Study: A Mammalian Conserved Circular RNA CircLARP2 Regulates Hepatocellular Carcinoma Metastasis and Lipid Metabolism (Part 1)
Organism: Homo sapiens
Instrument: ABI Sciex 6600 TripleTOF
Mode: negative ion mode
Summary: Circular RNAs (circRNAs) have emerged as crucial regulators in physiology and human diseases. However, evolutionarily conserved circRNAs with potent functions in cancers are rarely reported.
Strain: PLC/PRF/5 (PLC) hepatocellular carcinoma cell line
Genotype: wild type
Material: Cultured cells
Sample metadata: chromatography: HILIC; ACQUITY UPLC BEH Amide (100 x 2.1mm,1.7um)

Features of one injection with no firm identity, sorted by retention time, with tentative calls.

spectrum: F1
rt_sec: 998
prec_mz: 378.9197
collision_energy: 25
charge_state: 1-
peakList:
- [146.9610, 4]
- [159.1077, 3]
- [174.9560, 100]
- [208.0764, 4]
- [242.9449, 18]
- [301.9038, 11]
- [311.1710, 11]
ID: Reads as inorganic or metal-containing ion.

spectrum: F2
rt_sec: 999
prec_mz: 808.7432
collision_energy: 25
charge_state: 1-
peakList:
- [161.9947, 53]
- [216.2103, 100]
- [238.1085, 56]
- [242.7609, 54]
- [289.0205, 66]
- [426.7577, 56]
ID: Ion formula probably C50H98NO6-.

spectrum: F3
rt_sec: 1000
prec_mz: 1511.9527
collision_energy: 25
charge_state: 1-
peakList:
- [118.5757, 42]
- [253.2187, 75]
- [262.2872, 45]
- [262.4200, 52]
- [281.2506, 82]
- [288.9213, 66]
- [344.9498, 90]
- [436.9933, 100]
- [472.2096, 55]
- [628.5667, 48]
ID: Ion formula probably C79H140F3O19P2-. Another ion of the same compound would help confirm this.
Assigned peaks: 253.2187: C16H29O2- | 344.9498: C5H5F3O12P-

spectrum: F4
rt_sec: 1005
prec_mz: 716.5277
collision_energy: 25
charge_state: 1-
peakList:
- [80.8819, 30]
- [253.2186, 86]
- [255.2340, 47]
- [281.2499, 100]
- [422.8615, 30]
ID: Probably PE 34:1, C39H76NO8P, as [M-H]-.
Assigned peaks: 253.2186: C16H29O2- | 255.2340: C16H31O2- | 281.2499: C18H33O2-

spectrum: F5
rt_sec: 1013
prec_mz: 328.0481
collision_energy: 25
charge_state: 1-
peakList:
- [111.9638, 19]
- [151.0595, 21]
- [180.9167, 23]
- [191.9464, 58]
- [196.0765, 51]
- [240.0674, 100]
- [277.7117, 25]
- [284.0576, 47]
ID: Likely formula C16H11NO7 ([M-H]-, ion C16H10NO7-). This scan alone may not settle the call.
Assigned peaks: 196.0765: C13H10NO- (C3O6 lost) | 240.0674: C14H10NO3- (C2O4 lost) | 284.0576: C15H10NO5- (CO2 lost)

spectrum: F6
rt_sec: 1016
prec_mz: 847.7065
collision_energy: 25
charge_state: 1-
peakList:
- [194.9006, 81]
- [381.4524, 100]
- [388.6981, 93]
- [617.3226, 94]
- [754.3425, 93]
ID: Ion formula probably C52H95O8-. Some main peaks are unassigned, so the spectrum may be mixed.

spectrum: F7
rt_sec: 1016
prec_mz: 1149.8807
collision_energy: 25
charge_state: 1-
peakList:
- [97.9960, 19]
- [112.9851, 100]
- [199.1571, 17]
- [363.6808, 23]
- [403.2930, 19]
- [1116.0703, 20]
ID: Ion formula probably C64H123N2NaO11P-. Another ion of the same compound would help confirm this.
Assigned peaks: 112.9851: C2H2NaO4-

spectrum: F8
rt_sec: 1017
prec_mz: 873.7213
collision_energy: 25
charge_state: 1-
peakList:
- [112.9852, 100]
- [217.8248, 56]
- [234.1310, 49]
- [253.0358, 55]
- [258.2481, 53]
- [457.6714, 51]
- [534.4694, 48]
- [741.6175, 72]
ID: Ion formula probably C54H97O8-. Some main peaks are unassigned, so the spectrum may be mixed.

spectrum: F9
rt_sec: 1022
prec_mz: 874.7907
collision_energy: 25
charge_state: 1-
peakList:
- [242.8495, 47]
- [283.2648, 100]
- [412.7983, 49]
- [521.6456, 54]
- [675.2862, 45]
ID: Ion formula probably C55H104NO6-.

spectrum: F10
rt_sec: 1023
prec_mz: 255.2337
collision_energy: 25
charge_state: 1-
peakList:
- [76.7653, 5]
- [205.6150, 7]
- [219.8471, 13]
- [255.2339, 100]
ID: Ion formula C16H31O2-; adduct and structure open. This scan alone may not settle the call.

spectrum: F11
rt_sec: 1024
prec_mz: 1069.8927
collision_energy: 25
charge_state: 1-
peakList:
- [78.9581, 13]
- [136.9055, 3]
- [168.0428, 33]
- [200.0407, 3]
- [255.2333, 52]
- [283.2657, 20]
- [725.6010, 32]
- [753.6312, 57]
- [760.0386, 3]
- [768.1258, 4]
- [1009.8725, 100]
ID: Ion formula probably C62H122N2O9P-.
Assigned peaks: 168.0428: C4H11NO4P- | 255.2333: C16H31O2- | 283.2657: C18H35O2- | 725.6010: C42H82N2O5P- | 753.6312: C44H86N2O5P- | 1009.8725: C60H118N2O7P- (C2H4O2 lost)
Candidates for C61H122N2O7P [M+HCOO]-, with the chance of each: CCCCCCCCCCCCCC=CC(OC(=O)CCCCCCCCCCCCCCC)C(COP(=O)(O)OCC[N+](C)(C)C)NC(=O)CCCCCCCCCCCCCCCCCCCCC, p=0.07 | CCCCCCCCCCCC=CC(OC(=O)CCCCCCCCCCCCCCC)C(COP(=O)(O)OCC[N+](C)(C)C)NC(=O)CCCCCCCCCCCCCCCCCCCCCCC, p=0.05 | none of these, p=0.88

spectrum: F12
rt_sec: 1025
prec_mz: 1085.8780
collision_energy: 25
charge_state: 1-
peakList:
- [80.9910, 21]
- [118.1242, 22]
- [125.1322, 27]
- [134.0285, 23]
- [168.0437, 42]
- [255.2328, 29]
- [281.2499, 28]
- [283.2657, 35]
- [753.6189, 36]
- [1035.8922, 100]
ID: Ion formula probably C70H117O8-.

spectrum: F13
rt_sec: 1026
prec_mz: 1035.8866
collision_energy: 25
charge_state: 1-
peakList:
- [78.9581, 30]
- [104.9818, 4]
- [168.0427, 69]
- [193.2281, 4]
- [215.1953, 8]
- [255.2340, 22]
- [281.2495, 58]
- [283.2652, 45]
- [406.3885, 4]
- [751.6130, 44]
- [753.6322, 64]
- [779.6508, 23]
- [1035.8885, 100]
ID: Ion formula probably C62H120N2O7P-. Another ion of the same compound would help confirm this.
Assigned peaks: 168.0427: C4H11NO4P- | 255.2340: C16H31O2- | 281.2495: C18H33O2- | 283.2652: C18H35O2- | 751.6130: C44H84N2O5P- | 753.6322: C44H86N2O5P- | 1035.8885: C62H120N2O7P- precursor

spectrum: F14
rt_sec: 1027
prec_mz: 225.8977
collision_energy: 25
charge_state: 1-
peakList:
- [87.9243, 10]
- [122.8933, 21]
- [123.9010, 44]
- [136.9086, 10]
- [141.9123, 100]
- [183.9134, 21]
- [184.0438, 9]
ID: Reads as inorganic or metal-containing ion.

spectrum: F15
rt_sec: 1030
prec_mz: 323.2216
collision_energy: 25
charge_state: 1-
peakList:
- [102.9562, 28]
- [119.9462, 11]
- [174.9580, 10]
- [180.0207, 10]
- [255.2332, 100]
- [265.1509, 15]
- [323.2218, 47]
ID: Ion formula probably C17H32NaO4-. Another ion of the same compound would help confirm this.
Assigned peaks: 255.2332: C16H31O2- (CHNaO2 lost) | 323.2218: C17H32NaO4- precursor

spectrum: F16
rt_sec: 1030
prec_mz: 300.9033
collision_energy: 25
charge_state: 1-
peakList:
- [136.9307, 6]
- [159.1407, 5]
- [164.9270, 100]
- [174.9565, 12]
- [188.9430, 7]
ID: Reads as inorganic or metal-containing ion.
